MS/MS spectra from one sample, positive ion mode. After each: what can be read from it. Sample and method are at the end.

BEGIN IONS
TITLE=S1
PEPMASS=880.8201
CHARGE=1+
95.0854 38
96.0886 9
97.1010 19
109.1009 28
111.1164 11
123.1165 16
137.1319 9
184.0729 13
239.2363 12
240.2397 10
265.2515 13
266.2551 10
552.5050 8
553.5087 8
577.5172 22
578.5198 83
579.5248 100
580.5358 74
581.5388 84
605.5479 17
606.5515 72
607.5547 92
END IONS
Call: Fragments with one fitting formula: 137.1319 C10H17+, 123.1165 C9H15+, 111.1164 C8H15+, 109.1009 C8H13+, 97.1010 C7H13+, 95.0854 C7H11+. Formula: undetermined. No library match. Eluted at 71.5 min.

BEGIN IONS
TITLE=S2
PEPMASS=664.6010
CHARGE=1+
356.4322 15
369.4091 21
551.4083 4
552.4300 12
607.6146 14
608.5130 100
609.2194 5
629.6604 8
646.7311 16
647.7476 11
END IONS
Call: Reads as inorganic or metal-containing ion. This scan alone may not settle the call. (p = 0.68). Eluted at 71.6 min.

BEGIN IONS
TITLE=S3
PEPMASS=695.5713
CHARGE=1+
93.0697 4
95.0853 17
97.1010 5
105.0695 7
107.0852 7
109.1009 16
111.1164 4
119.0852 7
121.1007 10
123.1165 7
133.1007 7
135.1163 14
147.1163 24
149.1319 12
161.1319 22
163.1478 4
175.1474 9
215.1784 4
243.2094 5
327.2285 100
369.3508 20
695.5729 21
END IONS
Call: Probably CE 20:4, C47H76O2, as [M+Na]+. (p = 0.76). Eluted at 71.6 min.
Peaks: 93.0697: C7H9+ | 95.0853: C7H11+ | 97.1010: C7H13+ | 105.0695: C8H9+ | 107.0852: C8H11+ | 109.1009: C8H13+ | 111.1164: C8H15+ | 119.0852: C9H11+ | 121.1007: C9H13+ | 123.1165: C9H15+ | 133.1007: C10H13+ | 135.1163: C10H15+ | 147.1163: C11H15+ | 149.1319: C11H17+ | 161.1319: C12H17+ | 163.1478: C12H19+ | 175.1474: C13H19+ | 215.1784: C16H23+ | 327.2285: C20H32NaO2+ | 695.5729: precursor

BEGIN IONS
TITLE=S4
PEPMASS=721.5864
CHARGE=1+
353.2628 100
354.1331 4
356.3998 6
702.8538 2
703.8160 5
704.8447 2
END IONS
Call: The ion is C49H78NaO2+. This scan alone may not settle the call. Much of the strong signal is not assigned to this ion. Eluted at 71.7 min.

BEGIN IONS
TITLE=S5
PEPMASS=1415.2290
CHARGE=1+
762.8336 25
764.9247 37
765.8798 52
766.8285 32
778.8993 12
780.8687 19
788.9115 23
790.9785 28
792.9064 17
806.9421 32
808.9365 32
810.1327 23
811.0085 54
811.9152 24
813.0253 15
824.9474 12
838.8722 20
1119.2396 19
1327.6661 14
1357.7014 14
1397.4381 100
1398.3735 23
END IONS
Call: Ion formula probably C98H160NO4+. Another ion of the same compound would help confirm this. Much of the strong signal is not assigned to this ion. Eluted at 71.8 min.

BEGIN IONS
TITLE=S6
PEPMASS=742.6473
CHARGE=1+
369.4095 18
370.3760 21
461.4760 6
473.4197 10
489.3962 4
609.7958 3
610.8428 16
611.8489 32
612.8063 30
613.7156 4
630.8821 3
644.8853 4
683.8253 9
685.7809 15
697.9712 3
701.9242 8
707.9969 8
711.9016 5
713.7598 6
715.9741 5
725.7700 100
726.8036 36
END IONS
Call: Ion formula probably C51H84NO2+. This scan alone may not settle the call. Eluted at 71.8 min.

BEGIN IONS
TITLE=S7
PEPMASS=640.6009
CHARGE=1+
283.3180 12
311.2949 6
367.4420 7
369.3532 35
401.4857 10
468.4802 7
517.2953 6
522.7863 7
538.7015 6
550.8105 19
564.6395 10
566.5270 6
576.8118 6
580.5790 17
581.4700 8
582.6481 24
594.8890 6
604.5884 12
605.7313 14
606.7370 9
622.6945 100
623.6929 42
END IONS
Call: Ion formula probably C43H78NO2+. Eluted at 71.9 min.

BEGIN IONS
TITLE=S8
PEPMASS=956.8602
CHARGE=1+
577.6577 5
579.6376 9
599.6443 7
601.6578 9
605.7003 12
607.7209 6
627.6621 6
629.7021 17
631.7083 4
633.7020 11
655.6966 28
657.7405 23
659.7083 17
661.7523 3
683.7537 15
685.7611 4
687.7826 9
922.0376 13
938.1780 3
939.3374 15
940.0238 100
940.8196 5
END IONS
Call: Ion formula probably C61H114NO6+. Much of the strong signal is not assigned to this ion. Eluted at 71.9 min.

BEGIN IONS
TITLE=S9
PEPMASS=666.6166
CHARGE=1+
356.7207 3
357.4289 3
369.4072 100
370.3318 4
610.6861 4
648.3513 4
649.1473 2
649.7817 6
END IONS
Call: [M+NH4]+ of CE 18:2, C45H76O2. This scan alone may not settle the call. (p = 0.92). Eluted at 71.9 min.
Peaks: 369.4072: C25H53O+

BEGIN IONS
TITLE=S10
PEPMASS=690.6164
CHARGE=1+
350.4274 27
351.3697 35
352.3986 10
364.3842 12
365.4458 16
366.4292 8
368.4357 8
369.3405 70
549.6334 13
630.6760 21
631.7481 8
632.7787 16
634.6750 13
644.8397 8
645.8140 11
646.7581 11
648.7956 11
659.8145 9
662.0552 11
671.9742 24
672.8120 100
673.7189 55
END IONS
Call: Ion formula probably C47H80NO2+. This scan alone may not settle the call. Eluted at 72.0 min.

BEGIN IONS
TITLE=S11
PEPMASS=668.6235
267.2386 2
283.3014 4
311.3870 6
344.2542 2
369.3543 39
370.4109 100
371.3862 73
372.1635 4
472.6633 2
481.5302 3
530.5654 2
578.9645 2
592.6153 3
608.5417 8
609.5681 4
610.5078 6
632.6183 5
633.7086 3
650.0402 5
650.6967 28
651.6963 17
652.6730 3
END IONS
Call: Ion formula probably C45H80NO2+. The selected precursor is its M+2 isotope peak. Eluted at 72.0 min.

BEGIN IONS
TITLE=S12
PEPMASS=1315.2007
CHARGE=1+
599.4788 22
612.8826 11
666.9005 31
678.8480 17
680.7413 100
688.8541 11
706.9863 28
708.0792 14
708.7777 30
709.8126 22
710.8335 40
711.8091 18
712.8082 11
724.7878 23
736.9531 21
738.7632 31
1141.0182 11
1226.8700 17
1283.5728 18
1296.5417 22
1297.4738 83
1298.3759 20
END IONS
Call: The ion is C90H156NO4+. Another ion of the same compound would help confirm this. Much of the strong signal is not assigned to this ion. Eluted at 72.1 min.

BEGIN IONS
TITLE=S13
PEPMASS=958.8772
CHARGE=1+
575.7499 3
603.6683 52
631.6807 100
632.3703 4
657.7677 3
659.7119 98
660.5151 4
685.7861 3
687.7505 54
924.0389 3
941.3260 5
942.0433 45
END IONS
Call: Ion formula probably C61H116NO6+. This scan alone may not settle the call. Eluted at 72.2 min.

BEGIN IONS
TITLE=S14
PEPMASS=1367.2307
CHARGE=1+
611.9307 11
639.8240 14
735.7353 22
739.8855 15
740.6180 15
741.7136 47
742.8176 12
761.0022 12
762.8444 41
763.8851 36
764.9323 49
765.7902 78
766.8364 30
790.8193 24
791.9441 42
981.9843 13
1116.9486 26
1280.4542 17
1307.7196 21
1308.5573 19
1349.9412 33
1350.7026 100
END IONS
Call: Ion formula probably C94H160NO4+. Another ion of the same compound would help confirm this. Much of the strong signal is not assigned to this ion. Eluted at 72.2 min.

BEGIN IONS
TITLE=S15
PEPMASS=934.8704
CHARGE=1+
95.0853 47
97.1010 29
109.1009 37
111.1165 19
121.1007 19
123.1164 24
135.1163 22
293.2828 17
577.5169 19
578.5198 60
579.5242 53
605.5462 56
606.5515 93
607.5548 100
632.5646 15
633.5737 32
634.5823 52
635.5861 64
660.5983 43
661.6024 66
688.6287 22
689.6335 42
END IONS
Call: Ion formula probably C59H114NO6+. The selected precursor is its M+2 isotope peak. (p = 0.76). Eluted at 72.2 min.

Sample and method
Species: Homo sapiens
MS platform: LTQ Orbitrap Velos
This injection: time: 12 h; material: primary lung fibroblasts; treatment: icMERS-CoV infection; method: lipidomics LC-MS/MS, HSST3 column, positive mode
Study: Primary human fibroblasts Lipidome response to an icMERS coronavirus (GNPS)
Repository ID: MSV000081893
